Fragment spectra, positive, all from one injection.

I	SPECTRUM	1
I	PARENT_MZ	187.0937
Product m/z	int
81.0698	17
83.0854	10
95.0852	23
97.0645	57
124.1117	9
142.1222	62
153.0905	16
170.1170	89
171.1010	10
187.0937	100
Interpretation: The ion is C7H16NaO4+. This ion alone may not settle the call. tR 0.6 min.

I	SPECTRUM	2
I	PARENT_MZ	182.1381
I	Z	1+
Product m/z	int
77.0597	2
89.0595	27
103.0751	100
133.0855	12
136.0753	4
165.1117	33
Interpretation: [M+NH4]+ of C7H16O4, probably Triethylene glycol monomethyl ether, COCCOCCOCCO. Likely class: Organooxygen compounds. Estimated probability 0.80. tR 0.7 min.
Possible structures for C7H16O4 [M+NH4]+ (probability): 0.80 Triethylene glycol monomethyl ether, COCCOCCOCCO; 0.20 not listed
Peaks: m/z 89.0595 C4H9O2+; m/z 103.0751 C5H11O2+; m/z 133.0855 C6H13O3+; m/z 165.1117 C7H17O4+

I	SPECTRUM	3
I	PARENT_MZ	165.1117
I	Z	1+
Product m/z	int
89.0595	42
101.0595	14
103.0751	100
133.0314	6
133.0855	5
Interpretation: The ion is C7H17O4+. Likely class: Organooxygen compounds. A better scan would help confirm this. Estimated probability 0.97. tR 0.8 min.
Peaks: m/z 89.0595 C4H9O2+; m/z 101.0595 C5H9O2+; m/z 103.0751 C5H11O2+; m/z 133.0855 C6H13O3+

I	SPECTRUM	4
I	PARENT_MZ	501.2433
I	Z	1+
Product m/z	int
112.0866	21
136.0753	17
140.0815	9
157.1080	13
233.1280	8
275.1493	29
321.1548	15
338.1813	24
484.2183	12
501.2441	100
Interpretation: Likely Arg-Tyr-Tyr, NC(N)=NCCCC(N)C(=O)NC(Cc1ccc(O)cc1)C(=O)NC(Cc1ccc(O)cc1)C(=O)O or a close isomer (C24H32N6O6, [M+H]+). Likely class: Polypeptides. Estimated probability 0.73. tR 0.8 min.
Possible structures for C24H32N6O6 [M+H]+ (probability): 0.73 Arg-Tyr-Tyr, NC(N)=NCCCC(N)C(=O)NC(Cc1ccc(O)cc1)C(=O)NC(Cc1ccc(O)cc1)C(=O)O; 0.05 Tyr-Arg-Tyr, NC(N)=NCCCC(NC(=O)C(N)Cc1ccc(O)cc1)C(=O)NC(Cc1ccc(O)cc1)C(=O)O; 0.22 not listed
Peaks: m/z 112.0866 C5H10N3+; m/z 136.0753 C8H10NO+; m/z 140.0815 C6H10N3O+; m/z 157.1080 C6H13N4O+; m/z 233.1280 C13H17N2O2+; m/z 275.1493 C14H19N4O2+; m/z 321.1548 C15H21N4O4+; m/z 338.1813 C15H24N5O4+; m/z 484.2183 C24H30N5O6+; m/z 501.2441 C24H33N6O6+ precursor

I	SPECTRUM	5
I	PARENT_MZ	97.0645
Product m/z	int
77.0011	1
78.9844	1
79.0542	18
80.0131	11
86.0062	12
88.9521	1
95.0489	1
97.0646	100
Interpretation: The ion is C6H9O+. May be an in-source fragment. tR 0.8 min.

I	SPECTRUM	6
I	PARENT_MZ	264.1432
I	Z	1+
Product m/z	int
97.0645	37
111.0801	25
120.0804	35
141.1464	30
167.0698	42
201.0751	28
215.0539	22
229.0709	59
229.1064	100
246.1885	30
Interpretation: Ion formula probably C11H22NO6+. Estimated probability 0.79. tR 0.9 min.
Peaks: m/z 97.0645 C6H9O+; m/z 111.0801 C7H11O+; m/z 167.0698 C9H11O3+; m/z 201.0751 C9H13O5+; m/z 229.1064 C11H17O5+

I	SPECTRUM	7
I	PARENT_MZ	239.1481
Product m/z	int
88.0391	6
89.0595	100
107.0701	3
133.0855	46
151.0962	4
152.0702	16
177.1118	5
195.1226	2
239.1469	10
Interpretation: [M+H]+ of C10H22O6, probably pentaethylene glycol, OCCOCCOCCOCCOCCO. Likely class: Organooxygen compounds. Estimated probability 0.87. tR 0.9 min.
Possible structures for C10H22O6 [M+H]+ (probability): 0.87 pentaethylene glycol, OCCOCCOCCOCCOCCO; 0.13 not listed
Peaks: m/z 89.0595 C4H9O2+; m/z 133.0855 C6H13O3+; m/z 177.1118 C8H17O4+; m/z 239.1469 C10H23O6+ precursor

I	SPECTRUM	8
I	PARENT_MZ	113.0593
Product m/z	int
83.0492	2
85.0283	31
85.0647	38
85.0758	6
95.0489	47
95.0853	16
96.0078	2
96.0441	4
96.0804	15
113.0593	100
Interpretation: C6H9O2+; most likely C6H8O2 as [M+H]+. No structure assigned. Estimated probability 0.90. tR 0.9 min.
Possible structures for C6H8O2 [M+H]+ (probability): 0.05 3-Methyl-1,2-cyclopentanedione, CC1CCC(=O)C1=O; 0.05 4-methyl-2-oxopent-3-enal, CC(C)=CC(=O)C=O; 0.03 2-methylpent-2-enedial, CC(C=O)=CCC=O; 0.87 not listed
Peaks: m/z 83.0492 C5H7O+; m/z 85.0283 C4H5O2+; m/z 85.0647 C5H9O+; m/z 95.0489 C6H7O+; m/z 113.0593 C6H9O2+ precursor

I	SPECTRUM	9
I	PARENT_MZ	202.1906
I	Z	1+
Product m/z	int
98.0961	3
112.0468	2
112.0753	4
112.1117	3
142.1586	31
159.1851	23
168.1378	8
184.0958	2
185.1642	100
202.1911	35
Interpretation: Tentatively 9-aminononylurea, NCCCCCCCCCNC(N)=O (C10H23N3O, [M+H]+). Likely class: Carboximidic acids and derivatives. Estimated probability 0.61. tR 1.0 min.
Possible structures for C10H23N3O [M+H]+ (probability): 0.61 9-aminononylurea, NCCCCCCCCCNC(N)=O; 0.03 CC(CN)CC(C)(C)CCNC(N)=O (in silico); 0.36 not listed
Peaks: m/z 142.1586 C9H20N+; m/z 159.1851 C9H23N2+; m/z 185.1642 C10H21N2O+; m/z 202.1911 C10H24N3O+ precursor

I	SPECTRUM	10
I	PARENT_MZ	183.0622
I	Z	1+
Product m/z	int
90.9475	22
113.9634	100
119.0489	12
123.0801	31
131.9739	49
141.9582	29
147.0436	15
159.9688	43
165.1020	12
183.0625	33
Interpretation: C7H12NaO4+; most likely C7H12O4 as [M+Na]+. No structure assigned. Some main peaks are unassigned, so the spectrum may be mixed. tR 1.1 min.

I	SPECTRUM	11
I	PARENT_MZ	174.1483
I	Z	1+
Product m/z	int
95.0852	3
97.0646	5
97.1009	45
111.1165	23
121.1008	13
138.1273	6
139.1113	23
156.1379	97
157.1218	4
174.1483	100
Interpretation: Tentatively 9-aminononanoic acid, NCCCCCCCCC(=O)O (C9H19NO2, [M+H]+). Estimated probability 0.63. tR 1.1 min.
Possible structures for C9H19NO2 [M+H]+ (probability): 0.63 9-aminononanoic acid, NCCCCCCCCC(=O)O; 0.37 not listed
Peaks: m/z 97.0646 C6H9O+; m/z 97.1009 C7H13+; m/z 111.1165 C8H15+; m/z 121.1008 C9H13+; m/z 138.1273 C9H16N+; m/z 139.1113 C9H15O+; m/z 156.1379 C9H18NO+; m/z 157.1218 C9H17O2+; m/z 174.1483 C9H20NO2+ precursor

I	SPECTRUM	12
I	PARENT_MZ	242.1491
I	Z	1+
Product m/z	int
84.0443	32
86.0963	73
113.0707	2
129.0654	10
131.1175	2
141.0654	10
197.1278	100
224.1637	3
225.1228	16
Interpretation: Tentatively CC(C)CC1NC(=O)C(CCC(N)=O)NC1=O or a related isomer (C11H19N3O3, [M+H]+). Likely class: Carboxylic acids and derivatives. Estimated probability 0.63. tR 1.2 min.
Possible structures for C11H19N3O3 [M+H]+ (probability): 0.63 CC(C)CC1NC(=O)C(CCC(N)=O)NC1=O; 0.03 3-(5-butan-2-yl-3,6-dioxopiperazin-2-yl)propanamide, CCC(C)C1NC(=O)C(CCC(N)=O)NC1=O (in silico); 0.34 not listed
Peaks: m/z 84.0443 C4H6NO+; m/z 86.0963 C5H12N+; m/z 129.0654 C5H9N2O2+; m/z 141.0654 C6H9N2O2+; m/z 197.1278 C10H17N2O2+; m/z 225.1228 C11H17N2O3+

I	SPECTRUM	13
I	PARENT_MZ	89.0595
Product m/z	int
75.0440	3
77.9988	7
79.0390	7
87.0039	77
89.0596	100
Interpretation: The ion is C4H9O2+. A better scan would help confirm this. tR 1.3 min.

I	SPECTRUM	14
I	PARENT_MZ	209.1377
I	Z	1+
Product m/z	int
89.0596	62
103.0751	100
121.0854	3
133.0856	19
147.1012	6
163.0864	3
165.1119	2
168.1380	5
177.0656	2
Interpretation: [M+H]+ of C9H20O5, probably COCCOCCOCCOCCO. Likely class: Organooxygen compounds. Estimated probability 0.82. tR 1.3 min.
Possible structures for C9H20O5 [M+H]+ (probability): 0.82 COCCOCCOCCOCCO; 0.18 not listed
Peaks: m/z 89.0596 C4H9O2+; m/z 103.0751 C5H11O2+; m/z 133.0856 C6H13O3+; m/z 147.1012 C7H15O3+

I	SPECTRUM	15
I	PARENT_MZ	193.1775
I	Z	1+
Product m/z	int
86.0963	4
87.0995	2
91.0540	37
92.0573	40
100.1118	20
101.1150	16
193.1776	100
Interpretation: The ion is C13H22N+. Likely class: Benzene and substituted derivatives. What was isolated is the M+1 isotope of that ion. Estimated probability 0.98. tR 1.3 min.

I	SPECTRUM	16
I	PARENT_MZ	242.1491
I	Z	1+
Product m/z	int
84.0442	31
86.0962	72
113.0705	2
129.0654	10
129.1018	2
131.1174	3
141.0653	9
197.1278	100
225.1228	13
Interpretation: Tentatively CC(C)CC1NC(=O)C(CCC(N)=O)NC1=O or a related isomer (C11H19N3O3, [M+H]+). Likely class: Carboxylic acids and derivatives. Estimated probability 0.63. tR 1.5 min.
Possible structures for C11H19N3O3 [M+H]+ (probability): 0.63 CC(C)CC1NC(=O)C(CCC(N)=O)NC1=O; 0.03 3-(5-butan-2-yl-3,6-dioxopiperazin-2-yl)propanamide, CCC(C)C1NC(=O)C(CCC(N)=O)NC1=O (in silico); 0.34 not listed
Peaks: m/z 84.0442 C4H6NO+; m/z 86.0962 C5H12N+; m/z 129.0654 C5H9N2O2+; m/z 141.0653 C6H9N2O2+; m/z 197.1278 C10H17N2O2+; m/z 225.1228 C11H17N2O3+

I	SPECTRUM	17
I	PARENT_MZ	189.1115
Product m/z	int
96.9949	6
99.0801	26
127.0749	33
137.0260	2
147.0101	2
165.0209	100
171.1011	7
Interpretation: C9H17O4+; most likely C9H16O4 as [M+H]+. No structure assigned. Some main peaks are unassigned, so the spectrum may be mixed. tR 1.9 min.

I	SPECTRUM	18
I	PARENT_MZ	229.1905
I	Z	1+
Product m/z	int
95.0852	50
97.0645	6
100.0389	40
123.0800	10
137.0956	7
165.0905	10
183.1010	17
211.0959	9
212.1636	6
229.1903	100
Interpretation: Ion formula probably C12H25N2O2+. Estimated probability 0.79. tR 1.9 min.
Peaks: m/z 95.0852 C7H11+; m/z 97.0645 C6H9O+; m/z 100.0389 C4H6NO2+; m/z 123.0800 C8H11O+; m/z 137.0956 C9H13O+; m/z 212.1636 C12H22NO2+; m/z 229.1903 C12H25N2O2+ precursor

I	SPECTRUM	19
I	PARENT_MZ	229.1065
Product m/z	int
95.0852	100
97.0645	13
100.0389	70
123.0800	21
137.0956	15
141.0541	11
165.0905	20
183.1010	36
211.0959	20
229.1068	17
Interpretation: C11H17O5+; most likely C11H16O5 as [M+H]+. No structure assigned. Estimated probability 0.88. tR 1.9 min.
Peaks: m/z 95.0852 C7H11+; m/z 97.0645 C6H9O+; m/z 123.0800 C8H11O+; m/z 137.0956 C9H13O+; m/z 141.0541 C7H9O3+; m/z 165.0905 C10H13O2+; m/z 183.1010 C10H15O3+; m/z 211.0959 C11H15O4+; m/z 229.1068 C11H17O5+ precursor

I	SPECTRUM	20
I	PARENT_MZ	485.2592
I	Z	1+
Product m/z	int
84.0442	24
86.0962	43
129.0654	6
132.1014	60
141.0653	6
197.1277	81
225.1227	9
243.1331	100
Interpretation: Ion formula probably C22H37N4O8+. Likely class: Carboxylic acids and derivatives. Estimated probability 0.90. tR 1.9 min.
Peaks: m/z 84.0442 C4H6NO+; m/z 86.0962 C5H12N+; m/z 129.0654 C5H9N2O2+; m/z 132.1014 C6H14NO2+; m/z 141.0653 C6H9N2O2+; m/z 197.1277 C10H17N2O2+; m/z 225.1227 C11H17N2O3+; m/z 243.1331 C11H19N2O4+

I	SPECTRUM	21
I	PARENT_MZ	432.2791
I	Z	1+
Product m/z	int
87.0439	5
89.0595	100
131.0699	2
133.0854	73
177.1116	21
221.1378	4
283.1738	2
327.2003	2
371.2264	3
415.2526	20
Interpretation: [M+NH4]+ of C18H38O10, probably Nonaethylene glycol, OCCOCCOCCOCCOCCOCCOCCOCCOCCO. Likely class: Organooxygen compounds. Estimated probability 0.88. tR 2.0 min.
Possible structures for C18H38O10 [M+NH4]+ (probability): 0.88 Nonaethylene glycol, OCCOCCOCCOCCOCCOCCOCCOCCOCCO; 0.12 not listed
Peaks: m/z 87.0439 C4H7O2+; m/z 89.0595 C4H9O2+; m/z 133.0854 C6H13O3+; m/z 177.1116 C8H17O4+; m/z 415.2526 C18H39O10+

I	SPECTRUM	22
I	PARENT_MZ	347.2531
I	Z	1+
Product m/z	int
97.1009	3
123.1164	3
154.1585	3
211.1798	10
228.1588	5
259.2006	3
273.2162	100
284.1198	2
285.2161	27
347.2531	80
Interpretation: Ion formula probably C17H35N2O5+. A better scan would help confirm this. Estimated probability 0.77. tR 2.1 min.
Peaks: m/z 211.1798 C12H23N2O+; m/z 228.1588 C12H22NO3+; m/z 273.2162 C14H29N2O3+; m/z 285.2161 C15H29N2O3+; m/z 347.2531 C17H35N2O5+ precursor

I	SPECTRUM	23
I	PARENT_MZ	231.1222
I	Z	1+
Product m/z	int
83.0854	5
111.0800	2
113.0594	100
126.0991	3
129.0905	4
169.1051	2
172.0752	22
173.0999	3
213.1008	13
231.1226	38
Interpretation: Ion formula probably C11H19O5+. Estimated probability 0.69. tR 2.1 min.
Peaks: m/z 83.0854 C6H11+; m/z 113.0594 C6H9O2+; m/z 129.0905 C7H13O2+; m/z 231.1226 C11H19O5+ precursor

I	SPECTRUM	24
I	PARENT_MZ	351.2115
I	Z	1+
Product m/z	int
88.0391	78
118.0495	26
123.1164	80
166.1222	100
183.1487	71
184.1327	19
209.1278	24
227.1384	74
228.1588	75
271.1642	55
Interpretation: Small ions: 166.1222 C10H16NO+, 123.1164 C9H15+, 118.0495 C4H8NO3+, 88.0391 C3H6NO2+. Candidate ion formulas, none certain: C15H31N2O7+ 0.47. tR 2.1 min.

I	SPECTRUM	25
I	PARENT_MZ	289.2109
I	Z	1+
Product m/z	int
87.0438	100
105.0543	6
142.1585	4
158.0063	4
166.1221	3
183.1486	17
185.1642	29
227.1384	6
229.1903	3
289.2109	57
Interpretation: C14H29N2O4+; most likely C14H28N2O4 as [M+H]+. No structure assigned. Likely class: Carboxylic acids and derivatives. Estimated probability 0.83. tR 2.3 min.
Possible structures for C14H28N2O4 [M+H]+ (probability): 0.16 CC(=O)OCCOC(=O)NCCCCCCCCCN (in silico); 0.84 not listed
Peaks: m/z 87.0438 C4H7O2+; m/z 105.0543 C4H9O3+; m/z 142.1585 C9H20N+; m/z 183.1486 C10H19N2O+; m/z 185.1642 C10H21N2O+; m/z 227.1384 C11H19N2O3+; m/z 289.2109 C14H29N2O4+ precursor

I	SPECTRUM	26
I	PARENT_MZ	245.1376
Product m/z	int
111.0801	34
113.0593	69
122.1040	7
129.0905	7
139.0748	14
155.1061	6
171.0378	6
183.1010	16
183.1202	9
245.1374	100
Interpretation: The ion is C12H21O5+. A better scan would help confirm this. Estimated probability 0.92. tR 2.3 min.
Peaks: m/z 111.0801 C7H11O+; m/z 113.0593 C6H9O2+; m/z 129.0905 C7H13O2+; m/z 139.0748 C8H11O2+; m/z 155.1061 C9H15O2+; m/z 183.1010 C10H15O3+; m/z 245.1374 C12H21O5+ precursor

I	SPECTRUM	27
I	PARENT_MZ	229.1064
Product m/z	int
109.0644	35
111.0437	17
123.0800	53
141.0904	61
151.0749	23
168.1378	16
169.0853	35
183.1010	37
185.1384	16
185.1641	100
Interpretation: C11H17O5+; most likely C11H16O5 as [M+H]+. No structure assigned. Estimated probability 0.78. tR 2.4 min.
Peaks: m/z 109.0644 C7H9O+; m/z 111.0437 C6H7O2+; m/z 123.0800 C8H11O+; m/z 141.0904 C8H13O2+; m/z 151.0749 C9H11O2+; m/z 169.0853 C9H13O3+; m/z 183.1010 C10H15O3+

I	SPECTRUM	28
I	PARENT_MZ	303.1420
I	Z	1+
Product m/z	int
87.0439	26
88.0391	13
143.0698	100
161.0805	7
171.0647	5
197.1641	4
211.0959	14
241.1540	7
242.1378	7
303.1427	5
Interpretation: Ion formula probably C14H23O7+. A better scan would help confirm this. Estimated probability 0.75. tR 2.4 min.
Peaks: m/z 87.0439 C4H7O2+; m/z 143.0698 C7H11O3+; m/z 161.0805 C7H13O4+; m/z 171.0647 C8H11O4+; m/z 211.0959 C11H15O4+; m/z 303.1427 C14H23O7+ precursor

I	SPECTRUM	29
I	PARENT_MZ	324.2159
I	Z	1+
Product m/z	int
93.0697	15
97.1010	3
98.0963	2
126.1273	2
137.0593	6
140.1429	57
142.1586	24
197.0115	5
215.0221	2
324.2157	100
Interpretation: Ion formula probably C18H30NO4+. Estimated probability 0.89. tR 2.4 min.
Peaks: m/z 93.0697 C7H9+; m/z 97.1010 C7H13+; m/z 137.0593 C8H9O2+; m/z 140.1429 C9H18N+; m/z 142.1586 C9H20N+; m/z 324.2157 C18H30NO4+ precursor

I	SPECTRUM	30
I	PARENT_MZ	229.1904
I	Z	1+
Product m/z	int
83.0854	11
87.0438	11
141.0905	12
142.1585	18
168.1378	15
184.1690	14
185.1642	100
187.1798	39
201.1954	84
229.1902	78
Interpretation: C12H25N2O2+; most likely C12H24N2O2 as [M+H]+. No structure assigned. Estimated probability 0.78. tR 2.4 min.
Peaks: m/z 83.0854 C6H11+; m/z 87.0438 C4H7O2+; m/z 141.0905 C8H13O2+; m/z 142.1585 C9H20N+; m/z 168.1378 C10H18NO+; m/z 184.1690 C11H22NO+; m/z 185.1642 C10H21N2O+; m/z 187.1798 C10H23N2O+; m/z 201.1954 C11H25N2O+; m/z 229.1902 C12H25N2O2+ precursor

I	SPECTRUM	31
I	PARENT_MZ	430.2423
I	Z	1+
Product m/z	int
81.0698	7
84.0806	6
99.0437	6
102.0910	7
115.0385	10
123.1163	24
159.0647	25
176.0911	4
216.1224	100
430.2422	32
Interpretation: [M+H]+ of C21H35NO8, probably COC(=O)CCC(=O)OCCN1C(C)(C)CC(OC(=O)CCC(=O)OC)CC1(C)C. Likely class: Carboxylic acids and derivatives. Estimated probability 0.78. tR 2.4 min.
Possible structures for C21H35NO8 [M+H]+ (probability): 0.78 COC(=O)CCC(=O)OCCN1C(C)(C)CC(OC(=O)CCC(=O)OC)CC1(C)C; 0.22 not listed
Peaks: m/z 81.0698 C6H9+; m/z 84.0806 C5H10N+ tetrahydropyridinium (piperidine type); m/z 99.0437 C5H7O2+; m/z 102.0910 C5H12NO+; m/z 115.0385 C5H7O3+; m/z 123.1163 C9H15+; m/z 159.0647 C7H11O4+; m/z 176.0911 C7H14NO4+; m/z 216.1224 C10H18NO4+; m/z 430.2422 C21H36NO8+ precursor

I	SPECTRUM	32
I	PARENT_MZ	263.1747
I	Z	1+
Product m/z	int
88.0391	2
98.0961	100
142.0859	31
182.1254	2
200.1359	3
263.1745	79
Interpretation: Ion formula probably C15H23N2O2+. Estimated probability 0.73. tR 2.4 min.
Peaks: m/z 98.0961 C6H12N+; m/z 142.0859 C7H12NO2+; m/z 263.1745 C15H23N2O2+ precursor

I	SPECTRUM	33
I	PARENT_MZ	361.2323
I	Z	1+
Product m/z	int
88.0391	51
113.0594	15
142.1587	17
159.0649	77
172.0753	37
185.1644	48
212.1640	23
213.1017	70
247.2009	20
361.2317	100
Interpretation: Small ions: 159.0649 C7H11O4+, 142.1587 C9H20N+, 113.0594 C6H9O2+, 88.0391 C3H6NO2+. tR 2.5 min.

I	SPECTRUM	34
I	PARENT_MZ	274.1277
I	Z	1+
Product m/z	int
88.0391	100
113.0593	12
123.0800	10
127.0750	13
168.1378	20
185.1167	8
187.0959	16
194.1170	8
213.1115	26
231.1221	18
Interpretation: Ion formula probably C12H20NO6+. Estimated probability 0.60. tR 2.5 min.
Peaks: m/z 88.0391 C3H6NO2+; m/z 113.0593 C6H9O2+; m/z 123.0800 C8H11O+; m/z 127.0750 C7H11O2+; m/z 168.1378 C10H18NO+; m/z 185.1167 C10H17O3+; m/z 187.0959 C9H15O4+; m/z 194.1170 C11H16NO2+; m/z 213.1115 C11H17O4+; m/z 231.1221 C11H19O5+

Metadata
Organism or sample type: Homo sapiens
Mass spectrometer: Q Exactive
Run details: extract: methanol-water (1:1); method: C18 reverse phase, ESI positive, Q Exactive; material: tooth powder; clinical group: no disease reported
Project: phase2 1000 teeth
